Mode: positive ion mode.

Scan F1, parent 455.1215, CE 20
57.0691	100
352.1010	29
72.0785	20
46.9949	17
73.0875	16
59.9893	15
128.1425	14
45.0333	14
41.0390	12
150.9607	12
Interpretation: Formula candidates: C18H23N4O8S+ 0.10. Low-mass fragments fit 128.1425 C8H18N+, 72.0785 C4H10N+, 57.0691 C4H9+, 45.0333 C2H5O+, 41.0390 C3H5+. Eluted at 18.8 min.

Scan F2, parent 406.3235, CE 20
406.3242	100	C23H45NNaO3+ precursor
360.3195	73	C22H43NNaO+ (loss of CH2O2)
361.3225	13
45.0331	3	C2H5O+
Interpretation: Tentative composition C23H45NNaO3+. Another ion of the same compound would help confirm this. Eluted at 18.8 min.

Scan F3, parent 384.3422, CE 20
57.0698	100	C4H9+
338.3371	71	C22H44NO+ (loss of CH2O2)
57.0789	50
83.0852	42	C6H11+
69.0679	38	C5H9+
41.0384	35	C3H5+
43.0542	32	C3H7+
303.2996	32	C22H39+ (loss of CH7NO3)
142.1207	31	C8H16NO+
61.0392	30
Interpretation: Tentative composition C23H46NO3+. This scan alone may not settle the call. Eluted at 18.8 min.

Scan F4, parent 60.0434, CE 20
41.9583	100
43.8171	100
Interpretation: Tentative composition C2H6NO+. May be an in-source fragment. Some main peaks are unassigned, so the spectrum may be mixed. Eluted at 18.9 min.

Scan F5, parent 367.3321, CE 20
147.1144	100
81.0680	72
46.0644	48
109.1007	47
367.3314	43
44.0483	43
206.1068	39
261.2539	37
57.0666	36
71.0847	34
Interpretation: Formula candidates: C22H43N2O2+ 0.20. Low-mass fragments fit 71.0847 C5H11+, 46.0644 C2H8N+, 44.0483 C2H6N+. Eluted at 18.9 min.

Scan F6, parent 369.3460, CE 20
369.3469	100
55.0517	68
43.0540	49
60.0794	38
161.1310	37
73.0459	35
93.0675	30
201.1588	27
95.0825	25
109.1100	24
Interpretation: Low-mass fragments fit 60.0794 C3H10N+, 43.0540 C3H7+. The spectrum may be mixed. Eluted at 18.9 min.

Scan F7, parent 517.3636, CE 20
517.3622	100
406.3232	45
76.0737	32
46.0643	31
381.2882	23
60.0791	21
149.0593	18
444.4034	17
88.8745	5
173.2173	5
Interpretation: Low-mass fragments fit 76.0737 C3H10NO+, 60.0791 C3H10N+, 46.0643 C2H8N+. Eluted at 18.9 min.

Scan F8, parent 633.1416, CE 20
633.1411	100	C27H30NaO16+ precursor
373.1041	6	C21H18NaO5+
587.4662	4
631.3417	4
177.1095	4	C8H17O4+
373.0911	4
73.0457	3
224.0614	3
225.0697	3
229.0679	3
Interpretation: Tentative composition C27H30NaO16+. This scan alone may not settle the call. Eluted at 19.0 min.

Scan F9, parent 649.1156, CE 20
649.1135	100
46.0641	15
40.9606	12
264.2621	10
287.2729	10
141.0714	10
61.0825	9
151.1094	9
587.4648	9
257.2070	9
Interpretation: Tentative composition C27H30KO16+. Another ion of the same compound would help confirm this. Eluted at 19.0 min.

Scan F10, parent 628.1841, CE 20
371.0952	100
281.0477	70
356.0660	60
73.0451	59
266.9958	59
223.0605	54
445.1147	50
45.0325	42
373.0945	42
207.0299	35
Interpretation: Low-mass fragments fit 45.0325 C2H5O+. Eluted at 19.0 min.

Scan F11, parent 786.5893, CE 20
184.0721	100	C5H15NO4P+
786.5891	32	C44H85NO8P+ precursor
784.5752	20
86.0975	9	C5H12N+
74.0959	7	C4H12N+
215.1761	6	C16H23+
467.2465	6
490.3604	6	C26H53NO5P+
619.0759	6
181.0806	6
Interpretation: Tentative composition C44H85NO8P+. Class: Glycerophospholipids. Eluted at 19.0 min.

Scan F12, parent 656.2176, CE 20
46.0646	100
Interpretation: Formula candidates: C33H35N3NaO10+ 0.09. Low-mass fragments fit 46.0646 C2H8N+. Eluted at 19.0 min.

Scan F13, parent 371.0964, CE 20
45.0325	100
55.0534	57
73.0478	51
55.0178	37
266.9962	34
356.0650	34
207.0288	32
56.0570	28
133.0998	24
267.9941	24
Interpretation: Low-mass fragments fit 55.0534 C4H7+, 55.0178 C3H3O+, 45.0325 C2H5O+. The spectrum may be mixed. Eluted at 19.0 min.

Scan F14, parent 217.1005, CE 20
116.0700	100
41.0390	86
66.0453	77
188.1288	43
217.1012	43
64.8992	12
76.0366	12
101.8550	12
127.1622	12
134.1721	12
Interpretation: Low-mass fragments fit 116.0700 C5H10NO2+, 41.0390 C3H5+. Eluted at 19.0 min.

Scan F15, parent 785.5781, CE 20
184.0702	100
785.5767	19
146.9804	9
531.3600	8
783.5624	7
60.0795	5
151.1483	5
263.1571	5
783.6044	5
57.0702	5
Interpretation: Low-mass fragments fit 151.1483 C11H19+, 60.0795 C3H10N+. Eluted at 19.1 min.

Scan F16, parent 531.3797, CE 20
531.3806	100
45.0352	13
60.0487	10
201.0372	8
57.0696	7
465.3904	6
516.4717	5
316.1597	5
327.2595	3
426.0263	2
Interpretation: Low-mass fragments fit 57.0696 C4H9+, 45.0352 C2H5O+. Eluted at 19.2 min.

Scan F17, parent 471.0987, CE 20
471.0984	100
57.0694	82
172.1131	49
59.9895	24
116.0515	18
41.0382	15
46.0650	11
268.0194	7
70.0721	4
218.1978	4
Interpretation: Low-mass fragments fit 57.0694 C4H9+, 46.0650 C2H8N+, 41.0382 C3H5+. Eluted at 19.2 min.

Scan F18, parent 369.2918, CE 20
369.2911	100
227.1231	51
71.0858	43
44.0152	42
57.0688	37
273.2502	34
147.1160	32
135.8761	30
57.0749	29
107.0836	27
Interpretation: Low-mass fragments fit 71.0858 C5H11+, 57.0688 C4H9+. The spectrum may be mixed. Eluted at 19.2 min.

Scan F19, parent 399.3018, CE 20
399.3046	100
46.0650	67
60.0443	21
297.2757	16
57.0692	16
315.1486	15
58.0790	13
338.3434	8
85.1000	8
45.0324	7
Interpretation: Formula candidates: C22H43N2O2S+ 0.11. Low-mass fragments fit 85.1000 C6H13+, 60.0443 C2H6NO+, 57.0692 C4H9+, 46.0650 C2H8N+, 45.0324 C2H5O+. Eluted at 19.3 min.

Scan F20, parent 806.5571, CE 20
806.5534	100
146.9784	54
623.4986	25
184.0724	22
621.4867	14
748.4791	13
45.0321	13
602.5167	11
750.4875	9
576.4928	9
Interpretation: Low-mass fragments fit 45.0321 C2H5O+. Eluted at 19.3 min.

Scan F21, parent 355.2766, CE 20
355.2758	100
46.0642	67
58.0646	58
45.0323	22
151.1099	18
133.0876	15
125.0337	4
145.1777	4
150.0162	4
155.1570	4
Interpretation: Formula candidates: C20H39N2OS+ 0.12. Low-mass fragments fit 58.0646 C3H8N+, 46.0642 C2H8N+, 45.0323 C2H5O+. Eluted at 19.4 min.

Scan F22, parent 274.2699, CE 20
274.2698	100	C16H36NO2+ precursor
43.0538	39	C3H7+
70.0625	16
256.2616	11	C16H34NO+ (loss of H2O)
57.0697	9	C4H9+
40.0244	8
117.0528	7
88.0760	7	C4H10NO+ (loss of C12H26O)
257.2103	5
257.1370	2
Interpretation: Likely formula C16H35NO2 ([M+H]+, ion C16H36NO2+). This scan alone may not settle the call. Eluted at 19.4 min.

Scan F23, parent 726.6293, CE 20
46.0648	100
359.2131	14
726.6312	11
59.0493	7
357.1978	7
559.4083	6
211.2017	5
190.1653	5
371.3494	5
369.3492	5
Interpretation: Low-mass fragments fit 59.0493 C3H7O+, 46.0648 C2H8N+. Eluted at 19.4 min.

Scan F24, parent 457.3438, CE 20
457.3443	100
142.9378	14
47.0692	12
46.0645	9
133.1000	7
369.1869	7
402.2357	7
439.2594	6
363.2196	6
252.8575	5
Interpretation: Low-mass fragments fit 46.0645 C2H8N+. Eluted at 19.4 min.

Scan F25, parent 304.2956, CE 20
58.0645	100	C3H8N+
304.2975	83	C21H38N+ precursor
41.0379	45	C3H5+
276.2256	35
201.0919	26
212.2322	25
116.9580	17
91.0531	8	C7H7+
89.8848	6
109.8879	6
Interpretation: Likely Benzododecinium, CCCCCCCCCCCC[N+](C)(C)Cc1ccccc1 or a close isomer (C21H38N, [M]+). Eluted at 19.5 min.
Possible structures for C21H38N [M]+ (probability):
- Benzododecinium, CCCCCCCCCCCC[N+](C)(C)Cc1ccccc1, p=84%
- not listed, p=16%

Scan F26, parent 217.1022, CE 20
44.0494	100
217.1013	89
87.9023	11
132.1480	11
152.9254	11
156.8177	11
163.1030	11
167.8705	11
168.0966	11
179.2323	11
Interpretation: Low-mass fragments fit 44.0494 C2H6N+. Eluted at 19.5 min.

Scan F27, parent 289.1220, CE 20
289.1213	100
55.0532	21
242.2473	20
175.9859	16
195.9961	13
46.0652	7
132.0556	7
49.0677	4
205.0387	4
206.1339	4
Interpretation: Low-mass fragments fit 55.0532 C4H7+, 46.0652 C2H8N+. Eluted at 19.5 min.

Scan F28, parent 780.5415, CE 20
780.5440	100	C42H80NNaO8P+ precursor
146.9790	67
60.0432	54	C2H6NO+
597.4899	23
598.4773	22
137.1299	18
102.0916	17	C5H12NO+
121.0988	17
222.2254	17
500.2986	16
Interpretation: Composition C42H80NNaO8P+; not identified further. Class: Glycerophospholipids. This scan alone may not settle the call. Eluted at 19.5 min.

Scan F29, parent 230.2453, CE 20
58.0638	100	C3H8N+ (loss of C11H24O)
230.2438	100
62.0601	96	C2H8NO+ (loss of C12H24)
44.0496	94	C2H6N+ (loss of C12H26O)
70.0652	65	C4H8N+ (loss of C10H24O)
41.0381	62	C3H5+ (loss of C11H27NO)
57.0686	49	C4H9+ (loss of C10H23NO)
55.0541	45	C4H7+ (loss of C10H25NO)
62.9274	43
128.0606	35
Interpretation: Likely formula C14H31NO ([M+H]+, ion C14H32NO+). Eluted at 19.6 min.

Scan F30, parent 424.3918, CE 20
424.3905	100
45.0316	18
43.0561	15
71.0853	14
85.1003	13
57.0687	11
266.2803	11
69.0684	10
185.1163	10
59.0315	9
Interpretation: Low-mass fragments fit 85.1003 C6H13+, 71.0853 C5H11+, 69.0684 C5H9+, 57.0687 C4H9+, 45.0316 C2H5O+. Eluted at 19.6 min.

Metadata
Sample origin: Homo sapiens
Instrument: Bruker TIMS tof MS
Material: urine
Extract: FASP filtrate
Sample metadata: chromatography: Reversed phase; Bruker Intensity Solo 1.8 C18-2 (2.1 × 100 mm 1.8 μm 90 Å); sample source: Urine
Title: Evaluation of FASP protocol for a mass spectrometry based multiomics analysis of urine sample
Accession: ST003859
